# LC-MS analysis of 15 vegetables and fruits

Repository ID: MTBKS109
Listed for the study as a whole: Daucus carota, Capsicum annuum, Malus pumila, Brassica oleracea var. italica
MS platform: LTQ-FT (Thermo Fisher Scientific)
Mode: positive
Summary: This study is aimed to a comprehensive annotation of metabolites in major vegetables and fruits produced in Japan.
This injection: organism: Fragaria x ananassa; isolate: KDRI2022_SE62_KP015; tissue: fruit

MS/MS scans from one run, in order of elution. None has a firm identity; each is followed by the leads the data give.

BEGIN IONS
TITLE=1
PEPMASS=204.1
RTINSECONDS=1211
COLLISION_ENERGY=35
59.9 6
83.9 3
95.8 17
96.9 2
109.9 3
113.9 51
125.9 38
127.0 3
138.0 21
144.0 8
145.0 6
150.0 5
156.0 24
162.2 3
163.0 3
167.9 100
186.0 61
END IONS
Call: Ion formula probably C8H14NO5+. This spectrum alone may not be enough to confirm it.

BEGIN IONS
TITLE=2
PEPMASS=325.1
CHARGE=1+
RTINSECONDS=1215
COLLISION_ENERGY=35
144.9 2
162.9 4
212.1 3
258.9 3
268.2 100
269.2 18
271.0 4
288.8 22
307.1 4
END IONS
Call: Ion formula probably C12H21O10+. This spectrum alone may not be enough to confirm it.

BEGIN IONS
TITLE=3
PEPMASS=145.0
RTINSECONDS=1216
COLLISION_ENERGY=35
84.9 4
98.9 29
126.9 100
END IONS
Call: Ion formula probably C6H9O4+. This spectrum alone may not be enough to confirm it.

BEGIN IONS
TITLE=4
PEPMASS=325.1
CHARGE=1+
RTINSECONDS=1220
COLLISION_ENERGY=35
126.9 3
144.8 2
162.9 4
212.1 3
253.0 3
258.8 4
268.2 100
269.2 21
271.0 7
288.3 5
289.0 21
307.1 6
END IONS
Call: Ion formula probably C12H21O10+. This spectrum alone may not be enough to confirm it.

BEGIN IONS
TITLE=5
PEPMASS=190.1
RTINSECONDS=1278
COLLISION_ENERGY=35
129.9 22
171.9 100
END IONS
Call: Ion formula probably C7H12NO5+. This spectrum alone may not be enough to confirm it.

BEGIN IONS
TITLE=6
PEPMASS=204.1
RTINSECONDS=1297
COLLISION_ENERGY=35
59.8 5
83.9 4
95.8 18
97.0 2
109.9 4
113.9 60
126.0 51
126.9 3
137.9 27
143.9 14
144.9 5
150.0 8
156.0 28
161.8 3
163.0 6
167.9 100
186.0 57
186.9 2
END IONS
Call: Ion formula probably C8H14NO5+. This spectrum alone may not be enough to confirm it.

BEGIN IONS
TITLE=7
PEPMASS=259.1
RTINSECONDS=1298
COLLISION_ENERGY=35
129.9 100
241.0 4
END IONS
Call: Ion formula probably C10H15N2O6+. This spectrum alone may not be enough to confirm it.

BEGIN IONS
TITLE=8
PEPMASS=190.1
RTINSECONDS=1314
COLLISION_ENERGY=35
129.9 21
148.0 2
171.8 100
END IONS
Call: Ion formula probably C7H12NO5+. This spectrum alone may not be enough to confirm it.

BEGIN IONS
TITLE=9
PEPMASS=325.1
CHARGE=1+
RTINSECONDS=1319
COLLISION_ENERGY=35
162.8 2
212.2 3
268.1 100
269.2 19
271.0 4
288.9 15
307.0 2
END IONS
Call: Ion formula probably C12H21O10+. This spectrum alone may not be enough to confirm it.

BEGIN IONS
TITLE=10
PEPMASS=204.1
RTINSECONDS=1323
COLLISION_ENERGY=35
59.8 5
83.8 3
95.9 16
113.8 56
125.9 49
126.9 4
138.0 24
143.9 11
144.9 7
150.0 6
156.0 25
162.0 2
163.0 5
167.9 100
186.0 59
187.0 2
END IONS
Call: Ion formula probably C8H14NO5+. This spectrum alone may not be enough to confirm it.

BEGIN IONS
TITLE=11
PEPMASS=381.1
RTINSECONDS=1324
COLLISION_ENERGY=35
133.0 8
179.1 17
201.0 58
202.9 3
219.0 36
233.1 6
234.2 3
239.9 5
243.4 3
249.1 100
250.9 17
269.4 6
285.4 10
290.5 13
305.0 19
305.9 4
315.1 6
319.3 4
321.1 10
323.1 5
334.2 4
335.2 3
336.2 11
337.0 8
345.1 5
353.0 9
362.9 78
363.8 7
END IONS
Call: Ion formula probably C15H18NaO10+. This spectrum alone may not be enough to confirm it.

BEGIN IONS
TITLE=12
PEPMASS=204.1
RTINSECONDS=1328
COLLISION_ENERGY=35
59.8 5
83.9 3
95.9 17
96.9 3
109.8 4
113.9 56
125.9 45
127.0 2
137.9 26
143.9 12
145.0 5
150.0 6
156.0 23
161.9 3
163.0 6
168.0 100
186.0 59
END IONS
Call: Ion formula probably C8H14NO5+. This spectrum alone may not be enough to confirm it.

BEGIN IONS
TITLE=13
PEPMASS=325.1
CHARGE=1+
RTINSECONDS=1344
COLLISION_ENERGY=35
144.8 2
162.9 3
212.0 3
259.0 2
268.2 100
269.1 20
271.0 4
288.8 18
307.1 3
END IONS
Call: Ion formula probably C12H21O10+. This spectrum alone may not be enough to confirm it.

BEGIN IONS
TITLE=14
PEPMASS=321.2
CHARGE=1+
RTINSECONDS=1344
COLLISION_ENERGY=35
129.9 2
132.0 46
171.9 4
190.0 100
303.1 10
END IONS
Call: Ion formula probably C13H25N2O7+. This spectrum alone may not be enough to confirm it.

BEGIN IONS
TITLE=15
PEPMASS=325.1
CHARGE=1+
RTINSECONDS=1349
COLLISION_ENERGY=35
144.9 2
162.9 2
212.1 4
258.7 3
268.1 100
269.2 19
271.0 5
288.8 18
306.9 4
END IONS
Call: Ion formula probably C12H21O10+. This spectrum alone may not be enough to confirm it.
